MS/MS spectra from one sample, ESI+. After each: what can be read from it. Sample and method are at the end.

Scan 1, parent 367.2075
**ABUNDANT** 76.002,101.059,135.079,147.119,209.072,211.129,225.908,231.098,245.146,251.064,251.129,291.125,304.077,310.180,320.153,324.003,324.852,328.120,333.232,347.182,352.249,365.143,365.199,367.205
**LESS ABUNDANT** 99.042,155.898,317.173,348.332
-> Tentative composition C16H27N6O4+. A better scan would help confirm this. Observed at 3.5 min.

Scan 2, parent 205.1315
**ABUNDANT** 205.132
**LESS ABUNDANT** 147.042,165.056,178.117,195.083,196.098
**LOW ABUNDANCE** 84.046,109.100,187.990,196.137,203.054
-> Tentative composition C10H18N2NaO+. A better scan would help confirm this. Observed at 3.4 min.

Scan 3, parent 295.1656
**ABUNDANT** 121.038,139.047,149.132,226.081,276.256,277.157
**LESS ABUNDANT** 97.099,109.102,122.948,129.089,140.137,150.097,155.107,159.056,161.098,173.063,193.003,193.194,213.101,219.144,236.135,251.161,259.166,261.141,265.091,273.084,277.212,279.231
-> Neutral losses: H2O to 277.157. Small ions: 149.132 C11H17+, 109.102 C8H13+. No confident formula. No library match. Observed at 3.3 min.

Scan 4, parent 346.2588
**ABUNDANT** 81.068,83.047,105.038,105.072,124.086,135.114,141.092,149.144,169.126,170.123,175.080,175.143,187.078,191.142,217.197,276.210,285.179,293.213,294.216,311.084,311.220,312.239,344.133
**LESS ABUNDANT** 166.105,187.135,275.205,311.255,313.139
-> Tentative composition C18H36NO5+. Some main peaks are unassigned, so the spectrum may be mixed. Observed at 3.9 min.

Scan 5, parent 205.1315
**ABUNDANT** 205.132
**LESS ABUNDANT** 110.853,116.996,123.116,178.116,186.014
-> Tentative composition C10H18N2NaO+. A better scan would help confirm this. Observed at 3.4 min.

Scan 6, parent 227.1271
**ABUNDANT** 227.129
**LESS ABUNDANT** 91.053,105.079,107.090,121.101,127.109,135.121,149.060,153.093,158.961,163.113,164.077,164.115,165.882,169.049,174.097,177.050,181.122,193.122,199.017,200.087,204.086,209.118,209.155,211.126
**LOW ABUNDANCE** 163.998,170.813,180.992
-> Tentative composition C12H19O4+. Observed at 3.8 min.

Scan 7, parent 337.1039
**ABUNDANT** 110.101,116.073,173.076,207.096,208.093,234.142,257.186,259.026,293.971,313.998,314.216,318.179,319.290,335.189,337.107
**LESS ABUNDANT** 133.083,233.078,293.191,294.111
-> Tentative composition C18H18NaO5+. Another ion of the same compound would help confirm this. Some main peaks are unassigned, so the spectrum may be mixed. Observed at 3.5 min.

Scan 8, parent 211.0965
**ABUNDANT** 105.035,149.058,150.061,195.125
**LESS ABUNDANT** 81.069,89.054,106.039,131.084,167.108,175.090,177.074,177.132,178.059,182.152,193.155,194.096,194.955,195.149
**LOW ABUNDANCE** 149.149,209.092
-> Tentative composition C11H15O4+. Some main peaks are unassigned, so the spectrum may be mixed. Observed at 3.4 min.

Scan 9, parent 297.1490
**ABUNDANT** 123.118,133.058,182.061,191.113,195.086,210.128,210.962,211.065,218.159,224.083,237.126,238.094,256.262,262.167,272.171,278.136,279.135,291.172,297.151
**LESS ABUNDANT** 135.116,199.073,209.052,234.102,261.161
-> Tentative composition C19H21O3+. Some main peaks are unassigned, so the spectrum may be mixed. Observed at 4.0 min.

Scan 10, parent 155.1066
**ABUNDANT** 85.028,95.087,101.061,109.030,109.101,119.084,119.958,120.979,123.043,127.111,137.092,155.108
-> Ion C9H15O2+, likely [M+H]+ of C9H14O2; structure open. Observed at 3.7 min.

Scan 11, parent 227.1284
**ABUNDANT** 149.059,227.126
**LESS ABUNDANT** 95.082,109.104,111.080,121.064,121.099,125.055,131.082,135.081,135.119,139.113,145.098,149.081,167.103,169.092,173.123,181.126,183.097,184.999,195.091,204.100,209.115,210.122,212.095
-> Tentative composition C12H19O4+. Observed at 3.8 min.

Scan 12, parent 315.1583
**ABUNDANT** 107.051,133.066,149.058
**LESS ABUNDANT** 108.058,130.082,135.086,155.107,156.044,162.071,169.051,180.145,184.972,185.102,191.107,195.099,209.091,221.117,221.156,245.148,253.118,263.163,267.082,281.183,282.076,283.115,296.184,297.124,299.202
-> Tentative composition C19H23O4+. May be an in-source fragment. Some main peaks are unassigned, so the spectrum may be mixed. Observed at 3.3 min.

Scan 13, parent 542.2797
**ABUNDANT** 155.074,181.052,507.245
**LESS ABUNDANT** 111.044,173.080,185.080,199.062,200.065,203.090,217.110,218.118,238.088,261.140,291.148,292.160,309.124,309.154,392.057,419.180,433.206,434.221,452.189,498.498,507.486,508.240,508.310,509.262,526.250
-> Ion formula C23H44NO13+; adduct and structure open. A better scan would help confirm this. Observed at 3.4 min.
Peak assignments: 526.250 C22H40NO13+; 508.240 C22H38NO12+; 507.245 C23H39O12+; 434.221 C16H36NO12+; 433.206 C20H33O10+; 309.154 C13H25O8+; 218.118 C13H16NO2+; 203.090 C9H15O5+; 185.080 C9H13O4+; 173.080 C8H13O4+; 111.044 C6H7O2+

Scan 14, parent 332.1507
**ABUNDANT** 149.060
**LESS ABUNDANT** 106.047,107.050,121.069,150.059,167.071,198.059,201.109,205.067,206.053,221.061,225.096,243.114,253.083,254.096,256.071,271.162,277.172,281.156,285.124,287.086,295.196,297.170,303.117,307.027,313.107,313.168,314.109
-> Tentative composition C18H22NO5+. Some main peaks are unassigned, so the spectrum may be mixed. Observed at 3.6 min.

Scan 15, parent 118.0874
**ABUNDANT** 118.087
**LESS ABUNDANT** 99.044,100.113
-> Tentative composition C5H12NO2+. Observed at 3.2 min.

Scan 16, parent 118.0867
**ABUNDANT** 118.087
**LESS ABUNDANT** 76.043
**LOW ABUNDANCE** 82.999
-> Ion formula C5H12NO2+; adduct and structure open. A better scan would help confirm this. Observed at 3.5 min.

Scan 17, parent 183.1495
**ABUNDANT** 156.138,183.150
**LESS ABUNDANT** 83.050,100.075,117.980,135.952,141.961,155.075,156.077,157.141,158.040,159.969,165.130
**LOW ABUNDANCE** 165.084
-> Ion C10H19N2O+, likely [M+H]+ of C10H18N2O; structure open. A better scan would help confirm this. Observed at 3.3 min.
Peak assignments: 183.150 C10H19N2O+ (precursor); 156.138 C9H18NO+; 100.075 C5H10NO+; 83.050 C5H7O+

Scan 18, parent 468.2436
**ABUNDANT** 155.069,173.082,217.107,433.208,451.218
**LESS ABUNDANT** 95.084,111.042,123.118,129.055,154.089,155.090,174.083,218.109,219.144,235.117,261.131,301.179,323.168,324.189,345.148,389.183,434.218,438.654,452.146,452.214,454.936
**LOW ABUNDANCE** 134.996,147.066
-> Ion C20H38NO11+, likely [M+NH4]+ of C20H34O11; structure open. Observed at 3.6 min.
Candidates for C20H34O11 [M+NH4]+, with the chance of each: 11% O=C(O)CCCCC(=O)OCCOCCOC(=O)CCCCC(=O)OCCOCCO (in silico); 89% other
Peak assignments: 452.214 C19H34NO11+; 451.218 C20H35O11+; 433.208 C20H33O10+; 389.183 C18H29O9+; 323.168 C14H27O8+; 301.179 C19H25O3+; 261.131 C12H21O6+; 235.117 C10H19O6+; 217.107 C10H17O5+; 173.082 C8H13O4+; 155.069 C8H11O3+; 147.066 C6H11O4+; 129.055 C6H9O3+; 123.118 C9H15+; 95.084 C7H11+

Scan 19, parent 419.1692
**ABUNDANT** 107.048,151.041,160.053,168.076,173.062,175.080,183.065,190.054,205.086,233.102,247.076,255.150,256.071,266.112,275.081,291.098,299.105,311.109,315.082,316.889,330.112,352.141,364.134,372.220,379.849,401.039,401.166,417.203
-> Tentative composition C22H27O8+. A better scan would help confirm this. Some main peaks are unassigned, so the spectrum may be mixed. Observed at 3.2 min.

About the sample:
Sample origin: Homo sapiens
MS platform: maXis
Sample metadata: time: week 9; method: C18 positive ESI, maXis Q-TOF; material: skin swab, Face; treatment: personal products resumed; clinical group: healthy
Study: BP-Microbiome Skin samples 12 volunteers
